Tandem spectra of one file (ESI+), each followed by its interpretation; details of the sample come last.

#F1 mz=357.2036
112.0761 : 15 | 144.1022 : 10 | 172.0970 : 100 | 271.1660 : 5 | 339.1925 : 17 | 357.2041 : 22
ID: Candidate ion formulas, none certain: C17H29N2O6+, score 0.22. Retention 2.7 min.

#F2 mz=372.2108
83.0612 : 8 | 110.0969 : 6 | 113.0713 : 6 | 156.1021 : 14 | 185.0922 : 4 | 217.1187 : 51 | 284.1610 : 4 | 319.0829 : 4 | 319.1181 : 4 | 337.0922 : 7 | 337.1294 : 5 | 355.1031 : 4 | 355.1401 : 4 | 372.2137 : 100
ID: Small ions: 113.0713 C5H9N2O+, 110.0969 C7H12N+, 83.0612 C4H7N2+. Retention 2.7 min.

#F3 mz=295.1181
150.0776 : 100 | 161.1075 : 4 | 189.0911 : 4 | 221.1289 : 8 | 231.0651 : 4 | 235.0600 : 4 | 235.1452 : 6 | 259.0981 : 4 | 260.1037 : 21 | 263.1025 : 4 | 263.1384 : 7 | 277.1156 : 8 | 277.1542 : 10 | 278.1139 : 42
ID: The ion is C15H19O6+. This scan alone may not settle the call. Retention 2.8 min.

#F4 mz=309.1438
84.0451 : 10 C4H6NO+ | 116.0713 : 7 C5H10NO2+ | 144.0658 : 9 C6H10NO3+ | 154.0500 : 10 C7H8NO3+ | 159.0655 : 17 C7H11O4+ | 186.0762 : 8 C8H12NO4+ | 199.0881 : 6 C12H11N2O+ | 231.1145 : 11 C13H15N2O2+ loss of C2H6O3 | 249.1247 : 12 C13H17N2O3+ loss of C2H4O2 | 259.1081 : 5 C14H15N2O3+ loss of CH6O2 | 277.1191 : 12 C14H17N2O4+ loss of CH4O | 291.0928 : 5 | 291.1332 : 7 | 309.1452 : 100 C15H21N2O5+ precursor
ID: Tentative composition C15H21N2O5+. This scan alone may not settle the call. Retention 2.8 min.

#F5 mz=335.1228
205.0978 : 13 C11H13N2O2+ | 247.1093 : 3 C13H15N2O3+ loss of C3H4O3 | 257.0913 : 6 C11H15NO6+• | 271.1071 : 4 C12H17NO6+• | 275.1028 : 19 C14H15N2O4+ loss of C2H4O2 | 277.1177 : 3 | 285.0876 : 5 C15H13N2O4+ loss of CH6O2 | 289.1178 : 5 C15H17N2O4+ loss of CH2O2 | 299.1025 : 7 C16H15N2O4+ loss of 2 H2O | 303.0980 : 21 C15H15N2O5+ loss of CH4O | 303.1349 : 6 | 317.1128 : 28 C16H17N2O5+ loss of H2O | 317.1498 : 7 | 335.1230 : 100 C16H19N2O6+ precursor
ID: Tentative composition C16H19N2O6+. Another ion of the same compound would help confirm this. Retention 2.8 min.

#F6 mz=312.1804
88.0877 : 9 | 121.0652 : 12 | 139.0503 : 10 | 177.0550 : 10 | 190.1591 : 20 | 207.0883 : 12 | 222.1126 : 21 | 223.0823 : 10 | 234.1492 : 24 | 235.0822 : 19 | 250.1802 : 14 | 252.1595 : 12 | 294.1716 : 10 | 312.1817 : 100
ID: Mass differences fit H2O to 294.1716, C2H4O2 to 252.1595. Candidate ion formulas, none certain: C16H26NO5+, score 0.86. If right, neutral C16H25NO5, [M+H]+. Under C16H26NO5+: fragment formulas: 294.1716 C16H24NO4+, 252.1595 C14H22NO3+, 250.1802 C15H24NO2+, 234.1492 C14H20NO2+, 222.1126 C12H16NO3+, 190.1591 C13H20N+, 121.0652 C8H9O+. Retention 2.8 min.

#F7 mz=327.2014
87.0449 : 4 | 89.0604 : 100 C4H9O2+ | 133.0862 : 57 C6H13O3+ | 140.0710 : 5 | 142.0868 : 9 | 147.0809 : 3 | 177.1124 : 9 C8H17O4+ | 189.0917 : 4 | 203.0714 : 3 | 249.0771 : 3 | 263.0926 : 4 | 309.1038 : 5 | 327.1996 : 13 C14H31O8+ precursor
ID: Tentatively heptaethylene glycol, OCCOCCOCCOCCOCCOCCOCCO or a related isomer (C14H30O8, [M+H]+). Retention 2.8 min.
Chance of each structure for C14H30O8 [M+H]+: heptaethylene glycol, OCCOCCOCCOCCOCCOCCOCCO 0.13; something else 0.87

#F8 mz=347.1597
241.0976 : 18 C14H13N2O2+ | 242.1054 : 5 | 255.1132 : 5 C15H15N2O2+ loss of C3H8O3 | 283.1083 : 5 C16H15N2O3+ loss of C2H8O2 | 287.1377 : 4 | 315.1341 : 100 C17H19N2O4+ loss of CH4O | 329.1122 : 3 | 347.1606 : 36 C18H23N2O5+ precursor
ID: Tentatively COc1cc(-c2nc3c(n2O)C(=O)CC(C)(C)C3)cc(OC)c1OC or a related isomer (C18H22N2O5, [M+H]+). Retention 2.8 min.

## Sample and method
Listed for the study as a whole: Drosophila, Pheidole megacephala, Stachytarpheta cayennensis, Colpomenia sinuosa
MS platform: Q Exactive
Run details: method: C18 reverse phase, positive mode, Q Exactive; material: seawater dissolved organic matter; latitude and longitude as deposited: 21.63 N, 158.04 W; extract: methanol (100%)
Study: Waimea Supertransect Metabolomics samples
